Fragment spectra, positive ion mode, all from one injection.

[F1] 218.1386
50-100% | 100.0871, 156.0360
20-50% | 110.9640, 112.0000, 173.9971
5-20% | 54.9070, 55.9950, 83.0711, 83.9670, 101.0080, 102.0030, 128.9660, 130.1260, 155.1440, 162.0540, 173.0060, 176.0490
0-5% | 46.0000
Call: Tentative composition C10H20NO4+. Some main peaks are unassigned, so the spectrum may be mixed. Retention 40.4 min.

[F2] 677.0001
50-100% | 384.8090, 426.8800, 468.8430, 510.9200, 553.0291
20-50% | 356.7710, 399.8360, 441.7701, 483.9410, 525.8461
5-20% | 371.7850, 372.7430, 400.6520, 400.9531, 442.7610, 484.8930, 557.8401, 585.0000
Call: Likely inorganic or metal-containing ion. (p = 0.65). Retention 40.4 min.

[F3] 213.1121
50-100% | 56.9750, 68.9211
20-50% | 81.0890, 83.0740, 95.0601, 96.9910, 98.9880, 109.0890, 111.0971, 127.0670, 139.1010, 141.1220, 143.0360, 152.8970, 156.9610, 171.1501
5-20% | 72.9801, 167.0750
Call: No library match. Formula: undetermined. Retention 40.4 min.

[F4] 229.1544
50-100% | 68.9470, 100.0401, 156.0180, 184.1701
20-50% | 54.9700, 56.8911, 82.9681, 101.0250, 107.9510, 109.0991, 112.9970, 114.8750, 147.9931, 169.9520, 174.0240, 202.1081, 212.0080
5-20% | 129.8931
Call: Tentative composition C11H21N2O3+. This scan alone may not settle the call. Some main peaks are unassigned, so the spectrum may be mixed. Retention 40.4 min.

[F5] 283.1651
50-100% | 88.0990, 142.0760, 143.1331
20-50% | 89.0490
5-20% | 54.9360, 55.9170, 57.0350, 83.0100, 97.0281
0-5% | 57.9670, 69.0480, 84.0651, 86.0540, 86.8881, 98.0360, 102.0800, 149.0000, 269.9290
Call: Tentative composition C14H23N2O4+. This scan alone may not settle the call. Some main peaks are unassigned, so the spectrum may be mixed. Retention 40.4 min.

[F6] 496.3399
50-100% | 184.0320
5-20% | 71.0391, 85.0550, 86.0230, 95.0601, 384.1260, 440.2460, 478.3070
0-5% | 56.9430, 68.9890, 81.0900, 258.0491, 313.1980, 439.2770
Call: Composition C24H51NO7P+; not identified further. This scan alone may not settle the call. Retention 40.4 min.

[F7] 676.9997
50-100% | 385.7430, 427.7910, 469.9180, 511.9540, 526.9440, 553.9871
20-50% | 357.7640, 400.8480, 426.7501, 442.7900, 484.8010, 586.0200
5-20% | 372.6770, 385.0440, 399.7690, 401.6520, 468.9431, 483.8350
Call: Likely inorganic or metal-containing ion. (p = 0.65). Retention 40.4 min.

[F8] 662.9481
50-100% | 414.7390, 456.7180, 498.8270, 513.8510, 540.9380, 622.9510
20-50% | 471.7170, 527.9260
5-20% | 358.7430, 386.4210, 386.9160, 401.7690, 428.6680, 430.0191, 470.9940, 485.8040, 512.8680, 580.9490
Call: Likely inorganic or metal-containing ion. (p = 0.65). Retention 40.4 min.

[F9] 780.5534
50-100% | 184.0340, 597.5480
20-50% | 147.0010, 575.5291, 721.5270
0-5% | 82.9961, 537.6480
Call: Probably PC 34:2, C42H80NO8P, as [M+Na]+. Another ion of the same compound would help confirm this. (p = 0.83). Retention 40.4 min.

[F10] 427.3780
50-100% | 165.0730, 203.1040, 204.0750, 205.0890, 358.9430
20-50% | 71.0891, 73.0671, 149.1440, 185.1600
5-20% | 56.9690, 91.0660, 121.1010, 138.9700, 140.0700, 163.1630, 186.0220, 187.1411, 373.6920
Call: Composition C26H51O4+; not identified further. This scan alone may not settle the call. Some main peaks are unassigned, so the spectrum may be mixed. Retention 40.4 min.

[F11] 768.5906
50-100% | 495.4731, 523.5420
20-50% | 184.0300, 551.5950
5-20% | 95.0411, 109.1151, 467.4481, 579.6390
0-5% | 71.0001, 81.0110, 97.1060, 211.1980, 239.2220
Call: Tentative composition C44H83NO7P+. Retention 40.4 min.

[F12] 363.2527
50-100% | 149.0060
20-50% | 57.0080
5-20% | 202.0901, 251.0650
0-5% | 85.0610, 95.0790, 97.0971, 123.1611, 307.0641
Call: Composition C22H35O4+; not identified further. This scan alone may not settle the call. Some main peaks are unassigned, so the spectrum may be mixed. Retention 40.4 min.

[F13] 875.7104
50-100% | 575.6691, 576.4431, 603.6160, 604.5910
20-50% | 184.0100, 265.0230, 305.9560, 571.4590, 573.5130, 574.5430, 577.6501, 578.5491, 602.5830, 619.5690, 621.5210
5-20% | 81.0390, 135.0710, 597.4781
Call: Tentative composition C55H96NaO6+. Another ion of the same compound would help confirm this. Retention 40.4 min.

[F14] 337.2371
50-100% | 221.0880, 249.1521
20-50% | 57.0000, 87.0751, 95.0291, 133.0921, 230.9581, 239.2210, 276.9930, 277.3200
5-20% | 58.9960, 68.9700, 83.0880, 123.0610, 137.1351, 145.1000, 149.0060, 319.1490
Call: Tentative composition C20H33O4+. Some main peaks are unassigned, so the spectrum may be mixed. Retention 40.4 min.

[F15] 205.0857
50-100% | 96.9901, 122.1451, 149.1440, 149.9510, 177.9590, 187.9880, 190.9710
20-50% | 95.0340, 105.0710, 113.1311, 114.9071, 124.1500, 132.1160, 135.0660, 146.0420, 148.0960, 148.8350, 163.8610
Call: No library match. Formula: undetermined. Retention 40.4 min.

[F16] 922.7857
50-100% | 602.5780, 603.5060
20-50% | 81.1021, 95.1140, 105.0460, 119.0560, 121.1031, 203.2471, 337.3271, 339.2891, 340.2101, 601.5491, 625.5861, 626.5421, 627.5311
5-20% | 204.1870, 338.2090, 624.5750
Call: Tentative composition C59H104NO6+. Retention 40.4 min.

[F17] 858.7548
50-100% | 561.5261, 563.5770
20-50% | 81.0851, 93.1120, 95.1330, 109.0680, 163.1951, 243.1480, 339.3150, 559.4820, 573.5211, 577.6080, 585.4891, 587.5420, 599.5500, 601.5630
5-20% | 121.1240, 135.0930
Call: Composition C54H100NO6+; not identified further. Retention 40.4 min.

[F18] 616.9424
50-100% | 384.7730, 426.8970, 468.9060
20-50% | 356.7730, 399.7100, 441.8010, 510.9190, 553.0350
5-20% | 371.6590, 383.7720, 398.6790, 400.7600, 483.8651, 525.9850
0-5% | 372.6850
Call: Likely inorganic or metal-containing ion. (p = 0.65). Retention 40.5 min.

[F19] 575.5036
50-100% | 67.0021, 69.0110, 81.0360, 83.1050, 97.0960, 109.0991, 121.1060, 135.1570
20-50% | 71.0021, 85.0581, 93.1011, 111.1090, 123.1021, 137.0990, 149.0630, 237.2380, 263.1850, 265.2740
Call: Tentative composition C37H67O4+. Retention 40.5 min.

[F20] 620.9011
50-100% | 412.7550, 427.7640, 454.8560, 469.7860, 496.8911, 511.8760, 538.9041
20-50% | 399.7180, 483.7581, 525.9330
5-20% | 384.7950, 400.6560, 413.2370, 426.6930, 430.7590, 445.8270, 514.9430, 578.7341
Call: Likely inorganic or metal-containing ion. (p = 0.65). Retention 40.5 min.

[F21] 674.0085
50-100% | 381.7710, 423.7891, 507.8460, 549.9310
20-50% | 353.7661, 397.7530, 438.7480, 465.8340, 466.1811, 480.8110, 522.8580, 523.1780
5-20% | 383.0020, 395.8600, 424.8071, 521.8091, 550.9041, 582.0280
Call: Likely inorganic or metal-containing ion. (p = 0.65). Retention 40.5 min.

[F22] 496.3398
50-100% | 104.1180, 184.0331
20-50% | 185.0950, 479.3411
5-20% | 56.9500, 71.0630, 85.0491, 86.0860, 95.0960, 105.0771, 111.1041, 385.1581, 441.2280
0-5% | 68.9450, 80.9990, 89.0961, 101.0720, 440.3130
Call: Composition C24H51NO7P+; not identified further. This scan alone may not settle the call. Some main peaks are unassigned, so the spectrum may be mixed. Retention 40.5 min.

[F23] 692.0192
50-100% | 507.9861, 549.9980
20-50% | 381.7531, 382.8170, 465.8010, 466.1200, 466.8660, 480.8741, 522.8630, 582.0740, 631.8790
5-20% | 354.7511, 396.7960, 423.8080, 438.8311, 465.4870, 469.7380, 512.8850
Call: Likely inorganic or metal-containing ion. (p = 0.65). Retention 40.5 min.

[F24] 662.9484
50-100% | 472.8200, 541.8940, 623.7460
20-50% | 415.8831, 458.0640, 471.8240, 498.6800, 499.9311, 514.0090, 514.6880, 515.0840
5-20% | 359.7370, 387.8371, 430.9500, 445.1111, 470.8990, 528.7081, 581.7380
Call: Likely inorganic or metal-containing ion. (p = 0.65). Retention 40.5 min.

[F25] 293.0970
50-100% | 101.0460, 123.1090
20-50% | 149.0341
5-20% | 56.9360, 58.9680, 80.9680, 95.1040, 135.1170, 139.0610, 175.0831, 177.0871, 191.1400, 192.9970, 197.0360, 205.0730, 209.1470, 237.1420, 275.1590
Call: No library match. Formula: undetermined. Retention 40.5 min.

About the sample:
Sample origin: Homo sapiens
MS platform: Orbitrap Eclipse
Study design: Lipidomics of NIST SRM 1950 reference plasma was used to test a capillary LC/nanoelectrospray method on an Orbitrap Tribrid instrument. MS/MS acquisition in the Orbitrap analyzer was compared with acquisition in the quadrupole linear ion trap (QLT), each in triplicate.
Preparation in this study: NIST SRM 1950 plasma lipid extract, capillary nanoLC, nanoelectrospray, Orbitrap Eclipse; data-dependent MS/MS acquired in Orbitrap or linear ion trap.
Method: MS/MS in quadrupole linear ion trap
Material: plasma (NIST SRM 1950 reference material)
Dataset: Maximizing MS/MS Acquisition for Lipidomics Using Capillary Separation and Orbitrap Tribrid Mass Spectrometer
